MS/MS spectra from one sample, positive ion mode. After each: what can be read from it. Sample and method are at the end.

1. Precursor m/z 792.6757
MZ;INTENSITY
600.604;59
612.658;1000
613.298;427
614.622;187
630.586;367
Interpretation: The ion is C48H90NO7+. This scan alone may not settle the call. RT = 1419 s

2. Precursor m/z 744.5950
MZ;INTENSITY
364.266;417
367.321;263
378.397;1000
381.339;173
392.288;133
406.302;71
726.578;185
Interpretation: Fragments: 381.339 C24H45O3+, 364.266 C25H34NO+. Tentative composition C42H83NO7P+. RT = 1417 s

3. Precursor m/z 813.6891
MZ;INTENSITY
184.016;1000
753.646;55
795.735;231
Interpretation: Tentative composition C47H94N2O6P+. This scan alone may not settle the call. RT = 1421 s

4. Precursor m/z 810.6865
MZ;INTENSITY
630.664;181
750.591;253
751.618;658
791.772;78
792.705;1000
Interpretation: Tentative composition C48H92NO8+. This scan alone may not settle the call. Some main peaks are unassigned, so the spectrum may be mixed. RT = 1419 s

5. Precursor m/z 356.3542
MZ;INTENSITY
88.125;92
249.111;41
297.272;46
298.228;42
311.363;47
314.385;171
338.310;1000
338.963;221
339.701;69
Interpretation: The ion is C22H46NO2+. Some main peaks are unassigned, so the spectrum may be mixed. RT = 1420 s

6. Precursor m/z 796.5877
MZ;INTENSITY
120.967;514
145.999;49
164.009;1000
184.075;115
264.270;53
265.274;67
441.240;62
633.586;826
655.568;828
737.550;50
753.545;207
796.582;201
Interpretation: Assigned ions: 753.545 C41H79NaO8P+, 655.568 C41H76NaO4+, 633.586 C41H77O4+, 164.009 C2H8NNaO4P+. Tentative composition C43H84NNaO8P+. Likely class: Glycerophospholipids. (p = 0.71). RT = 1418 s

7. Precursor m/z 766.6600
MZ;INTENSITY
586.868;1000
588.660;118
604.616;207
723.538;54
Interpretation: The ion is C46H88NO7+. This scan alone may not settle the call. Some main peaks are unassigned, so the spectrum may be mixed. RT = 1423 s

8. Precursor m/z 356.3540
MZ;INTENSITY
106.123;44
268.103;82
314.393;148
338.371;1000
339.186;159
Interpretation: Tentative composition C22H46NO2+. Some main peaks are unassigned, so the spectrum may be mixed. RT = 1427 s

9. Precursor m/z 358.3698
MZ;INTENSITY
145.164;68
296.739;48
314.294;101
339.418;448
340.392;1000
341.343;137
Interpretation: The ion is C22H48NO2+. Some main peaks are unassigned, so the spectrum may be mixed. RT = 1420 s

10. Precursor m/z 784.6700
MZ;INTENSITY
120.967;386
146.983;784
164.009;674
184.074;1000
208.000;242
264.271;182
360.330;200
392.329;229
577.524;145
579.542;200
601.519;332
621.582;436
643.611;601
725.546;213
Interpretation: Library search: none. Formula: undetermined. RT = 1431 s

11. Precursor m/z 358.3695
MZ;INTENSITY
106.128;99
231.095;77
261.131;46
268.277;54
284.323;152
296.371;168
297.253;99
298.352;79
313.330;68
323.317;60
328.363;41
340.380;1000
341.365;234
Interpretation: Tentative composition C22H48NO2+. This scan alone may not settle the call. RT = 1438 s

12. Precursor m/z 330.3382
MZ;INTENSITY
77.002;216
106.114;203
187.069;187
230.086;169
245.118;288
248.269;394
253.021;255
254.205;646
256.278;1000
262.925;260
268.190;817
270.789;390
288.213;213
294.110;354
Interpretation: The ion is C20H44NO2+. Some main peaks are unassigned, so the spectrum may be mixed. RT = 1426 s

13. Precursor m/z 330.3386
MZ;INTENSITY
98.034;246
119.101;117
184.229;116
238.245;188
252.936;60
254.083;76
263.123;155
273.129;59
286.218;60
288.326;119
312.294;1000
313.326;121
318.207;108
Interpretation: Tentative composition C20H44NO2+. Some main peaks are unassigned, so the spectrum may be mixed. RT = 1416 s

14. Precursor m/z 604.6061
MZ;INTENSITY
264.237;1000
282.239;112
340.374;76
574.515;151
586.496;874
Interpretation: The ion is C40H78NO2+. This scan alone may not settle the call. Some main peaks are unassigned, so the spectrum may be mixed. RT = 1424 s

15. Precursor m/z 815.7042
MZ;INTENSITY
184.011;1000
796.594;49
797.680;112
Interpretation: Tentative composition C47H96N2O6P+. RT = 1428 s

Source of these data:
Source: Homo sapiens
Instrument: LTQ Orbitrap Velos
Treatment: viral protein E plasmid
Time: 48 h
Material: cells
Strain: HEK293T
Study: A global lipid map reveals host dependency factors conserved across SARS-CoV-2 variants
